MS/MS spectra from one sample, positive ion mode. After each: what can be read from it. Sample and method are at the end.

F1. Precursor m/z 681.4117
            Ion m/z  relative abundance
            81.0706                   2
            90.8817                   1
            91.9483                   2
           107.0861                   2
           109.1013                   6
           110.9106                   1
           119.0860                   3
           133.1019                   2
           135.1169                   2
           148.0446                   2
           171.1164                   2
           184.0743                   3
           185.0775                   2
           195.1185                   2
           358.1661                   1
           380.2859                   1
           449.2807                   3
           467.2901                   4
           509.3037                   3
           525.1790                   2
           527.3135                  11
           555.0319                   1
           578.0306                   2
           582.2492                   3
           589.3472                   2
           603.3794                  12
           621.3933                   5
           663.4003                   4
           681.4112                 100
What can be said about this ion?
Composition C42H58NaO6+; not identified further. Elutes at 11.0 min.

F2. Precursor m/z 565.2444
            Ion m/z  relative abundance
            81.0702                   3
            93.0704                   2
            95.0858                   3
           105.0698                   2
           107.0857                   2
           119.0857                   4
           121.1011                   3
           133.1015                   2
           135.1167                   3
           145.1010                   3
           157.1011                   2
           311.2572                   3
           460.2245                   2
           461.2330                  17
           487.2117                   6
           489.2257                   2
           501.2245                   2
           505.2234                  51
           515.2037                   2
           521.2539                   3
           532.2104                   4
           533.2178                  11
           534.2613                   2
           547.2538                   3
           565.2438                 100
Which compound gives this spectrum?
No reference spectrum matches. Ranked ion formulas (unconfirmed): C32H37O9+, score 0.25; C33H33N4O5+, score 0.14. Mass differences fit C2H4O2 to 505.2234. Low-mass fragments fit 145.1010 C11H13+, 135.1167 C10H15+, 121.1011 C9H13+, 119.0857 C9H11+, 95.0858 C7H11+, 81.0702 C6H9+. Elutes at 11.0 min.

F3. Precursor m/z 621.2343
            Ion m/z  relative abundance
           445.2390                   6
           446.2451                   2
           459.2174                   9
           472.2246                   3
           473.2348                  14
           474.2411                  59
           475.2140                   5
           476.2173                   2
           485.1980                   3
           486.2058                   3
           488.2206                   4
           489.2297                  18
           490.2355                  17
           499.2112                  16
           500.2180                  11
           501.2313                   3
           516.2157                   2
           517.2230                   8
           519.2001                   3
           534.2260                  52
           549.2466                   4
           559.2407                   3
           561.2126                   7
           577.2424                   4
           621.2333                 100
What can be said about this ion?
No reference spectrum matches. Ranked ion formulas (unconfirmed): C35H33N4O7+, score 0.08. Elutes at 11.1 min.

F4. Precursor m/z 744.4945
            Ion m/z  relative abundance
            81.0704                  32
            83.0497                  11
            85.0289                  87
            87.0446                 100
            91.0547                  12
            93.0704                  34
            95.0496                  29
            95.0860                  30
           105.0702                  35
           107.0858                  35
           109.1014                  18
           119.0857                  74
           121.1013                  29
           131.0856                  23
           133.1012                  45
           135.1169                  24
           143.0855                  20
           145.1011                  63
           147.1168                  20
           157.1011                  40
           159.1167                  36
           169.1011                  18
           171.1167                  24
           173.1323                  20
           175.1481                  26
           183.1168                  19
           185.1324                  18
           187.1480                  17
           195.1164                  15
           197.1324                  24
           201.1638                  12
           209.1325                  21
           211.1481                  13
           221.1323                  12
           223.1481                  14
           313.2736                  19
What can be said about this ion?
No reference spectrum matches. Ranked ion formulas (unconfirmed): C43H71NO7P+, score 0.30. Low-mass fragments fit 173.1323 C13H17+, 171.1167 C13H15+, 169.1011 C13H13+, 159.1167 C12H15+, 157.1011 C12H13+, 147.1168 C11H15+, 145.1011 C11H13+, 143.0855 C11H11+, 135.1169 C10H15+, 133.1012 C10H13+, 131.0856 C10H11+, 121.1013 C9H13+, 119.0857 C9H11+, 109.1014 C8H13+, 107.0858 C8H11+, 105.0702 C8H9+, 95.0860 C7H11+, 95.0496 C6H7O+, 93.0704 C7H9+, 91.0547 C7H7+, 87.0446 C4H7O2+, 85.0289 C4H5O2+, 83.0497 C5H7O+, 81.0704 C6H9+. Elutes at 11.2 min.

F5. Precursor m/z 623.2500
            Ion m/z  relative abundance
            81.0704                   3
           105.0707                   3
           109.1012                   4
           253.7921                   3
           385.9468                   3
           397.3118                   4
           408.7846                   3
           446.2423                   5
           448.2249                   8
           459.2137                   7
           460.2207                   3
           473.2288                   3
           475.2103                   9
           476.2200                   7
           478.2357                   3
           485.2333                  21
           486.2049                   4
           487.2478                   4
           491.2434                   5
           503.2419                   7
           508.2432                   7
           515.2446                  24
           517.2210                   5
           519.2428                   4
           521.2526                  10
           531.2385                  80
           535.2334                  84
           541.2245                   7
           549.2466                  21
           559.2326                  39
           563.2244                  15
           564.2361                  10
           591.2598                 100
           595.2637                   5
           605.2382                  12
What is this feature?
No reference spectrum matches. Ranked ion formulas (unconfirmed): C35H35N4O7+, score 0.28. Elutes at 11.3 min.

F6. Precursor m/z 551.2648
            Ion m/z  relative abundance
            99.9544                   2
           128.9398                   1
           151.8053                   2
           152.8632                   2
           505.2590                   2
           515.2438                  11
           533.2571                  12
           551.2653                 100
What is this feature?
Best ion formula, uncertain: C33H35N4O4+. Another ion of the same compound would help confirm this. Elutes at 11.3 min.
Peak assignments: 551.2653: C33H35N4O4+ (precursor); 533.2571: C33H33N4O3+ loss of H2O; 515.2438: C33H31N4O2+ loss of 2 H2O; 505.2590: C32H33N4O2+ loss of CH2O2

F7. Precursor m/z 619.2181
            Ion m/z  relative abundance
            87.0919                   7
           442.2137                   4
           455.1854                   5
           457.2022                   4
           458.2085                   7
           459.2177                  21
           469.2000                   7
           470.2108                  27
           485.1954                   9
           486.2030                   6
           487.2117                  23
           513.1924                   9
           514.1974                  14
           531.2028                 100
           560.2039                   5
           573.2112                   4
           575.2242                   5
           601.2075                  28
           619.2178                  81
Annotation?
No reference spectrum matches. Ranked ion formulas (unconfirmed): C34H35O11+, score 0.81; C35H31N4O7+, score 0.16. The first would be C34H34O11 as [M+H]+. Assuming C34H35O11+: fragments: 601.2075 C34H33O10+, 531.2028 C31H31O8+, 513.1924 C31H29O7+, 487.2117 C30H31O6+, 485.1954 C30H29O6+, 469.2000 C30H29O5+, 459.2177 C29H31O5+, 455.1854 C29H27O5+. Mass differences fit H2O to 601.2075. Elutes at 11.4 min.

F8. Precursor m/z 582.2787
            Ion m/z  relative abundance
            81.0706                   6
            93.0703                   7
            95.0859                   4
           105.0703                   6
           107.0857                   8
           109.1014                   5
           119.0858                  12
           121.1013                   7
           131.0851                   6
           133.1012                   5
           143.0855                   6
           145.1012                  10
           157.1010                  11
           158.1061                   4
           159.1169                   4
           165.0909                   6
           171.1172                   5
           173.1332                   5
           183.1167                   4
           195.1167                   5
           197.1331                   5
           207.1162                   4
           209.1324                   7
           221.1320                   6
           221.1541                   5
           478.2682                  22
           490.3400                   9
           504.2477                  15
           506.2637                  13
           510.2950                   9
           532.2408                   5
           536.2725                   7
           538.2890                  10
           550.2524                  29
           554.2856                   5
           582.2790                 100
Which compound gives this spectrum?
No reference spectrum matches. No formula scored well. Mass differences fit CO to 554.2856, CH4O to 550.2524, CO2 to 538.2890. Low-mass fragments fit 173.1332 C13H17+, 171.1172 C13H15+, 159.1169 C12H15+, 157.1010 C12H13+, 145.1012 C11H13+, 143.0855 C11H11+, 133.1012 C10H13+, 131.0851 C10H11+, 121.1013 C9H13+, 119.0858 C9H11+, 109.1014 C8H13+, 107.0857 C8H11+, 105.0703 C8H9+, 95.0859 C7H11+, 93.0703 C7H9+. Elutes at 11.4 min.

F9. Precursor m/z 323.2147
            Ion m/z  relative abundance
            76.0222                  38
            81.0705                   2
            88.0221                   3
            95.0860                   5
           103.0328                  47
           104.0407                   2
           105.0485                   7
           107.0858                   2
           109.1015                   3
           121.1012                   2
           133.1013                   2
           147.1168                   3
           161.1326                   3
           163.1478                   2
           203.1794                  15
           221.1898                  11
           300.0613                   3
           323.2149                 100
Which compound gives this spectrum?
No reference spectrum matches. Ranked ion formulas (unconfirmed): C18H31N2OS+, score 0.31. Low-mass fragments fit 161.1326 C12H17+, 147.1168 C11H15+, 121.1012 C9H13+, 109.1015 C8H13+, 107.0858 C8H11+, 95.0860 C7H11+. Elutes at 11.5 min.

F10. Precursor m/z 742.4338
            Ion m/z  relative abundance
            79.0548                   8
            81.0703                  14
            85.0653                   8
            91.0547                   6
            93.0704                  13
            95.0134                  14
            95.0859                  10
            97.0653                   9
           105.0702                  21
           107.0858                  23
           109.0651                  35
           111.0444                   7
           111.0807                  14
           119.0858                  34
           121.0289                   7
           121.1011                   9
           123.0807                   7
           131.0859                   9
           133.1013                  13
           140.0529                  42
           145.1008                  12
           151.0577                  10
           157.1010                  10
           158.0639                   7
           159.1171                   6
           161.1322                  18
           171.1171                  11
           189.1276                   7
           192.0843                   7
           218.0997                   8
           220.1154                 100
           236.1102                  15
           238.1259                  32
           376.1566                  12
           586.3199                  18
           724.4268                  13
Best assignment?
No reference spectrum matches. Ranked ion formulas (unconfirmed): C42H64NO8S+, score 0.71. The first would be C42H63NO8S as [M+H]+. Assuming C42H64NO8S+: fragments: 724.4268 C42H62NO7S+, 586.3199 C33H48NO6S+, 238.1259 C13H20NOS+, 236.1102 C13H18NOS+, 220.1154 C13H18NS+, 218.0997 C13H16NS+, 192.0843 C11H14NS+, 189.1276 C13H17O+, 171.1171 C13H15+, 161.1322 C12H17+, 159.1171 C12H15+, 158.0639 C7H12NOS+, 157.1010 C12H13+, 151.0577 C9H11S+, 145.1008 C11H13+, 140.0529 C7H10NS+, 133.1013 C10H13+, 131.0859 C10H11+, 123.0807 C8H11O+, 121.1011 C9H13+, 121.0289 C7H5O2+, 119.0858 C9H11+, 111.0807 C7H11O+, 111.0444 C6H7O2+, 109.0651 C7H9O+, 107.0858 C8H11+, 105.0702 C8H9+, 97.0653 C6H9O+, 95.0859 C7H11+, 95.0134 C5H3O2+, 93.0704 C7H9+, 91.0547 C7H7+, 85.0653 C5H9O+, 81.0703 C6H9+, 79.0548 C6H7+. Elutes at 11.5 min.

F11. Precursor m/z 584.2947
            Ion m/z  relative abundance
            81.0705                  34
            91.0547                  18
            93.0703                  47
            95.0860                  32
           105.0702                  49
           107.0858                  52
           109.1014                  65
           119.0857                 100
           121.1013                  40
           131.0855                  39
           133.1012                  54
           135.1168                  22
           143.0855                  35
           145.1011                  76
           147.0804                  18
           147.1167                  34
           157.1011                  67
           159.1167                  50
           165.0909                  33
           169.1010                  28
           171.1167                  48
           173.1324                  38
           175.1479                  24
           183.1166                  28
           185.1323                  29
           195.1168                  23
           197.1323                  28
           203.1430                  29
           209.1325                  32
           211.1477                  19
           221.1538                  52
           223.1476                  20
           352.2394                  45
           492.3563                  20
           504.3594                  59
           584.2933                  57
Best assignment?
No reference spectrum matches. No formula scored well. Low-mass fragments fit 173.1324 C13H17+, 171.1167 C13H15+, 169.1010 C13H13+, 159.1167 C12H15+, 157.1011 C12H13+, 147.1167 C11H15+, 145.1011 C11H13+, 143.0855 C11H11+, 135.1168 C10H15+, 133.1012 C10H13+, 131.0855 C10H11+, 121.1013 C9H13+, 119.0857 C9H11+, 109.1014 C8H13+, 107.0858 C8H11+, 105.0702 C8H9+, 95.0860 C7H11+, 93.0703 C7H9+, 91.0547 C7H7+, 81.0705 C6H9+. Elutes at 11.6 min.

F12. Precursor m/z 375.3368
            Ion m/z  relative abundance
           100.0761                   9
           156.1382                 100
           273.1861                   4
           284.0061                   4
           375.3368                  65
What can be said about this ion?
Best ion formula, uncertain: C24H43N2O+. Elutes at 11.7 min.
Peak assignments: 375.3368: C24H43N2O+ (precursor); 156.1382: C9H18NO+; 100.0761: C5H10NO+

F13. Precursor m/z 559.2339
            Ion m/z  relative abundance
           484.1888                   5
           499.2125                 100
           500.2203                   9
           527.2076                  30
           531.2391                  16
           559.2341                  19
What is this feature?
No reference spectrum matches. Ranked ion formulas (unconfirmed): C21H39N2O15+, score 0.50. Assuming C21H39N2O15+: main product ions: 531.2391 C20H39N2O14+, 527.2076 C20H35N2O14+, 499.2125 C19H35N2O13+. Mass differences fit CO to 531.2391, CH4O to 527.2076, C2H4O2 to 499.2125. Elutes at 11.8 min.

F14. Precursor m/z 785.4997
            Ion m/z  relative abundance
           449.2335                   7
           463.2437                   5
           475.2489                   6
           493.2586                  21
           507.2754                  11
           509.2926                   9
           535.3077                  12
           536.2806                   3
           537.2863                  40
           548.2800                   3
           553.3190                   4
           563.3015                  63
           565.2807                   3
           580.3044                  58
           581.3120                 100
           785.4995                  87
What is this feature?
Ion C50H65N4O4+, likely [M+H]+ of C50H64N4O4; structure open. Class: Tetrapyrroles and derivatives. Elutes at 12.0 min.
Ranked candidates for C50H64N4O4 [M+H]+: CCCC1=C(C)c2cc3nc(cc4[nH]c(c5c6[nH]c(cc1n2)c(CC)c6C(O)=C5)C(CCC(=O)OCC=C(C)CCC=C(C)CCC=C(C)C)C4C)C(C)=C3C(C)O (26%); CCC1=C(C)c2cc3[nH]c(c(C)c4nc(c5c6[nH]c(cc1n2)c(CC)c6C(=O)C5)C(CCC(=O)OCC=C(C)CCC=C(C)CCC=C(C)C)C4C)c(C)c3C(C)O (24%); CC(C)=CCCC(C)=CCCC(C)=CCOC(=O)CCC1c2nc(cc3[nH]c(cc4nc(cc5[nH]c6c2CC(=O)c6c5C)C(CC(C)C)=C4C)c(C(C)O)c3C)C1C (7%); something else (43%)
Peak assignments: 785.4995: C50H65N4O4+ (precursor); 581.3120: C35H41N4O4+; 580.3044: C35H40N4O4+•; 563.3015: C35H39N4O3+; 553.3190: C34H41N4O3+; 537.2863: C33H37N4O3+; 535.3077: C34H39N4O2+; 509.2926: C32H37N4O2+; 507.2754: C32H35N4O2+; 475.2489: C31H31N4O+; 463.2437: C36H31+; 449.2335: C29H29N4O+

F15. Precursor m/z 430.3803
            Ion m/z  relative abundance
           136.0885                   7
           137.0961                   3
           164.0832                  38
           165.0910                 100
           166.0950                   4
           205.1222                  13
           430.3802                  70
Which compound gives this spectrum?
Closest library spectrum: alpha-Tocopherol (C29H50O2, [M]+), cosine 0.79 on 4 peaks; too weak to name it. Ranked ion formulas (unconfirmed): C25H53NO2P+, score 0.18. Elutes at 12.2 min.

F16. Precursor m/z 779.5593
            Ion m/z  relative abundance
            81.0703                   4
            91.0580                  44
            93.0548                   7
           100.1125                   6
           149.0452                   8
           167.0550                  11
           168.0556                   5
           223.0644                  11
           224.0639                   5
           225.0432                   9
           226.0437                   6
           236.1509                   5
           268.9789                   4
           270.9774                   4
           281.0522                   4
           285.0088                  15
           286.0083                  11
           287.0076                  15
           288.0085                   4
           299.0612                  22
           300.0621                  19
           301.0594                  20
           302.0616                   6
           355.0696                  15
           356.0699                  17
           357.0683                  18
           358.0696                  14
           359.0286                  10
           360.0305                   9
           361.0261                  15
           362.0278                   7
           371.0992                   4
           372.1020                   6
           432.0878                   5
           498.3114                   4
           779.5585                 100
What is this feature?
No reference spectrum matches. No formula scored well. Low-mass fragments fit 100.1125 C6H14N+, 93.0548 C3H9O3+, 81.0703 C6H9+. Elutes at 12.3 min.

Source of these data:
Source given for the study: environmental samples
Mass spectrometer: Q Exactive
Study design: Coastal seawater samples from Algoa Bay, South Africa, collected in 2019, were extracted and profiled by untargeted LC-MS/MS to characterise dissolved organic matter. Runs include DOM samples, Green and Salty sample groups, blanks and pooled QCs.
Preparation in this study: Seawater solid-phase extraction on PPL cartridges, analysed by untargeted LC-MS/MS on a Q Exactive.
Extract: PPL solid-phase extraction
Material: coastal sea water DOM
Project: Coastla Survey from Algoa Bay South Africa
